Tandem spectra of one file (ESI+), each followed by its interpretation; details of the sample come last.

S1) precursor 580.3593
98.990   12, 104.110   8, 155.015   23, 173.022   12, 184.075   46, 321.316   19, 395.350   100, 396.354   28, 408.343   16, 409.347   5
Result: Tentatively the lipid LPS 22:1 (C28H54NO9P, [M+H]+). Retention 432 s.
Annotated peaks: m/z 395.350 C25H47O3+; m/z 321.316 C22H41O+

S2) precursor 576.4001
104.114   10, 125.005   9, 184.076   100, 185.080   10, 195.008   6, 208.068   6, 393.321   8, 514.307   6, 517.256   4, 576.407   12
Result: Probably LPC 22:2 or its isomer PC O-22:2, C30H58NO7P, as [M+H]+. Retention 402 s.
Annotated peaks: m/z 576.407 C30H59NO7P+ (precursor); m/z 184.076 C12H10NO+

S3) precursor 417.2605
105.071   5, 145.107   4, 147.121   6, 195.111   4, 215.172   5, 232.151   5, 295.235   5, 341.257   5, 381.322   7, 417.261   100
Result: Ion formula C23H38NaO5+; adduct and structure open. Another ion of the same compound would help confirm this. Retention 278 s.

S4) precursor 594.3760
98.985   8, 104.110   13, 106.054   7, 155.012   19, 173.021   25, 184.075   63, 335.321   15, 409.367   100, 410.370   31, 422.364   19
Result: Tentative composition C29H57NO9P+. This scan alone may not settle the call. Retention 452 s.
Annotated peaks: m/z 422.364 C26H48NO3+; m/z 409.367 C26H49O3+; m/z 173.021 C3H10O6P+; m/z 98.985 H4O4P+

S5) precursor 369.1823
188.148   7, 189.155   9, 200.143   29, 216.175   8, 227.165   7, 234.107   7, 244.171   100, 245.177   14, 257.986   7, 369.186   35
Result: Tentative formulas, best first: C18H29N2O4S+ (score 0.09, explains 80%). Retention 186 s.

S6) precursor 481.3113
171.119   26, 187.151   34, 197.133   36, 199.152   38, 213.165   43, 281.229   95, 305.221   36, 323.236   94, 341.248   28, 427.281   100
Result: Neutral losses: 3 H2O to 427.281. Retention 301 s.

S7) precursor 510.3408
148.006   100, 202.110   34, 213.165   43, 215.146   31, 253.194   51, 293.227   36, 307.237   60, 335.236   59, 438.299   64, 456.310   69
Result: Tentative composition C28H48NO7+. Class: Steroids and steroid derivatives. Retention 261 s.
Annotated peaks: m/z 456.310 C28H42NO4+ (loss of 3 H2O); m/z 438.299 C28H40NO3+ (loss of H8O4); m/z 253.194 C19H25+; m/z 213.165 C16H21+

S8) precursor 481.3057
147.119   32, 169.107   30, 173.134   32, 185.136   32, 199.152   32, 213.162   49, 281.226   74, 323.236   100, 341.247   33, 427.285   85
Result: Tentative composition C26H45N2O4S+. Another ion of the same compound would help confirm this. Retention 302 s.
Annotated peaks: m/z 427.285 C24H43O4S+ (loss of C2H2N2); m/z 281.226 C21H29+; m/z 213.162 C11H21N2O2+; m/z 199.152 C12H23S+; m/z 185.136 C11H21S+; m/z 173.134 C13H17+

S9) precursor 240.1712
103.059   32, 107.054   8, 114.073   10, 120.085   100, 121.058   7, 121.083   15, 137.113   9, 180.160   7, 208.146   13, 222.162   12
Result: Neutral losses: H2O to 222.162, CH4O to 208.146. Retention 182 s.

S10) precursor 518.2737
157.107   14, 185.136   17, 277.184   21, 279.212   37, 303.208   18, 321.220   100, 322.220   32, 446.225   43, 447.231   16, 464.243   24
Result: Neutral losses: 3 H2O to 464.243. Retention 190 s.

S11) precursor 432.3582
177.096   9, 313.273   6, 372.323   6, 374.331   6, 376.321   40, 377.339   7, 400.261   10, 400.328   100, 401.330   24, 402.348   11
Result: Tentative composition C28H47O3+. The selected precursor is its M+1 isotope peak. Retention 394 s.

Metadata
Source given for the study: animalia
Mass spectrometer: maXis
Preparation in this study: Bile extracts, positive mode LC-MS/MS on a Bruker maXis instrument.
Material: bile
Method: positive mode LC-MS/MS, maXis
Project: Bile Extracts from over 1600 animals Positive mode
